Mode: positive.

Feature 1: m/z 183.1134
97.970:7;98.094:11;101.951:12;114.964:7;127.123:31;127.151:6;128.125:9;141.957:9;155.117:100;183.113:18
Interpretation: Ion formula probably C9H15N2O2+. Elutes at 2.9 min.
Candidates for C9H14N2O2 [M+H]+, with the chance of each: 1-(2-ethylcyclopropyl)piperazine-2,5-dione, CCC1CC1N1CC(=O)NCC1=O 15%; CN1CC(=O)N2CCCCC2C1=O 4%; Cyclo(dehydroala-Leu), C=C1NC(=O)C(CC(C)C)NC1=O 4%; something else 77%
Peak formulas, by exact mass: 183.113 C9H15N2O2+ precursor; 155.117 C8H15N2O+ loss of CO; 127.123 C7H15N2+ loss of C2O2

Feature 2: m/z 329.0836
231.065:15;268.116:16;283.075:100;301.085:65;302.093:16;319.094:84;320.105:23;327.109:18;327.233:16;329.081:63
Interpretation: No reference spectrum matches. No formula scored well. Neutral losses: CO to 301.085, CH2O2 to 283.075. Elutes at 3.8 min.

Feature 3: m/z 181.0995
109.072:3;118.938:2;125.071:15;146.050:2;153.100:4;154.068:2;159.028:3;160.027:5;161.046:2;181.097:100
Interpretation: Ion formula probably C9H13N2O2+. A better scan would help confirm this. Elutes at 2.6 min.

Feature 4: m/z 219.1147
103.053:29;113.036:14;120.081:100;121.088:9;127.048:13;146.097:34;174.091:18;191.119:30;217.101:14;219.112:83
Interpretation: Ion formula probably C12H15N2O2+. Elutes at 2.9 min.
Peak formulas, by exact mass: 219.112 C12H15N2O2+ precursor; 191.119 C11H15N2O+ loss of CO; 174.091 C11H12NO+ loss of CH3NO; 146.097 C10H12N+ loss of C2H3NO2; 120.081 C8H10N+ loss of C4H5NO2; 113.036 C4H5N2O2+; 103.053 C8H7+

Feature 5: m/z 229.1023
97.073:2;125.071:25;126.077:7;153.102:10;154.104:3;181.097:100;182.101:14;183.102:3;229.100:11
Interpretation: Tentatively cyclo(methionylpropyl), CSCCC1NC(=O)C2CCCN2C1=O or a related isomer (C10H16N2O2S, [M+H]+). Elutes at 2.6 min.
Candidates for C10H16N2O2S [M+H]+, with the chance of each: cyclo(methionylpropyl), CSCCC1NC(=O)C2CCCN2C1=O 57%; something else 43%
Peak formulas, by exact mass: 229.100 C10H17N2O2S+ precursor; 181.097 C9H13N2O2+ loss of CH4S; 153.102 C8H13N2O+ loss of C2H4OS; 125.071 C6H9N2O+

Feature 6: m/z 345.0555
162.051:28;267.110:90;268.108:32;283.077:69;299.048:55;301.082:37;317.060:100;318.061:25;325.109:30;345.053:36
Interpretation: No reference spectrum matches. No formula scored well. Neutral losses: CO to 317.060, CH2O2 to 299.048. Elutes at 3.8 min.

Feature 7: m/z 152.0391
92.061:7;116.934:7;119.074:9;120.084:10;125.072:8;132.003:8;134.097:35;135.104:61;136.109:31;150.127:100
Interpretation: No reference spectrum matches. No formula scored well. Elutes at 2.7 min.

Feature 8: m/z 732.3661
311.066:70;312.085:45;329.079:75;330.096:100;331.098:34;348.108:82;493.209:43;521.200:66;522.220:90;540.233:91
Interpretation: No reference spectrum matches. Tentative formulas, best first: C38H54NO13+ (100% of fragment height). Elutes at 3.1 min.

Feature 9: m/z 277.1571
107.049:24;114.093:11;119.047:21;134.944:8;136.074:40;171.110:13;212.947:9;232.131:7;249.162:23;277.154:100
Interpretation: C15H21N2O3+; most likely C15H20N2O3 as [M+H]+. No structure assigned. Elutes at 3.1 min.

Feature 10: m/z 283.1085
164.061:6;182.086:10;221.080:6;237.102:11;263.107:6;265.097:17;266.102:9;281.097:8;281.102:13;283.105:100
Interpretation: Composition C14H16N2NaO3+; not identified further. Another ion of the same compound would help confirm this. Elutes at 3.0 min.

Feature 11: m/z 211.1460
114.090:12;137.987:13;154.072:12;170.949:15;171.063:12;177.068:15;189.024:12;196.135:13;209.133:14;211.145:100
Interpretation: Ion formula probably C11H19N2O2+. A better scan would help confirm this. Elutes at 3.6 min.

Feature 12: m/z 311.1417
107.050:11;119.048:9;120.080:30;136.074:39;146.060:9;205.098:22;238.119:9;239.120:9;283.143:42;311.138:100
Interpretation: Ion formula probably C18H19N2O3+. Elutes at 4.0 min.
Candidates, with the chance of each: cyclo(L-Tyr-Phe), O=C1NC(Cc2ccc(O)cc2)C(=O)NC1Cc1ccccc1 as [M+H]+ 20%; Tyr-Phe, NC(Cc1ccc(O)cc1)C(=O)NC(Cc1ccccc1)C(=O)O as [M+H-H2O]+ 7%; something else 73%
Peak formulas, by exact mass: 311.138 C18H19N2O3+ precursor; 283.143 C17H19N2O2+ loss of CO; 205.098 C11H13N2O2+; 146.060 C9H8NO+; 136.074 C8H10NO+; 120.080 C8H10N+; 119.048 C8H7O+; 107.050 C7H7O+

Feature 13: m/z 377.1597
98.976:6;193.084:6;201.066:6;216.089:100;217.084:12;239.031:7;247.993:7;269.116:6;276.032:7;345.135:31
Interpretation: [M+H]+ of C16H20N6O5; best candidate, uncertain: COC(=O)NC(CCc1c(C)nc2n(C)c3nc[nH]c3c(=O)n12)C(=O)OC. A better scan would help confirm this. Elutes at 3.5 min.
Candidates for C16H20N6O5 [M+H]+, with the chance of each: COC(=O)NC(CCc1c(C)nc2n(C)c3nc[nH]c3c(=O)n12)C(=O)OC 62%; something else 38%
Peak formulas, by exact mass: 269.116 C13H13N6O+; 201.066 C11H9N2O2+

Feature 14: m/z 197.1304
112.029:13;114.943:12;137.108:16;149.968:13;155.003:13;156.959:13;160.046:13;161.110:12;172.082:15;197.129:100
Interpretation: Ion formula probably C10H17N2O2+. May be an in-source fragment. Some main peaks are unassigned, so the spectrum may be mixed. Elutes at 2.6 min.

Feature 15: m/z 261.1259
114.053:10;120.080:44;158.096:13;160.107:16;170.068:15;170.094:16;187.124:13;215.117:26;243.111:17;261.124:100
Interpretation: Ion formula probably C14H17N2O3+. Elutes at 2.9 min.
Peak formulas, by exact mass: 261.124 C14H17N2O3+ precursor; 243.111 C14H15N2O2+ loss of H2O; 215.117 C13H15N2O+ loss of CH2O2; 187.124 C12H15N2+ loss of C2H2O3; 158.096 C11H12N+; 120.080 C8H10N+; 114.053 C5H8NO2+

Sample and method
Species: Veillonella oral taxon 158
Acquired on: maXis
Material: biofilm extract
Study: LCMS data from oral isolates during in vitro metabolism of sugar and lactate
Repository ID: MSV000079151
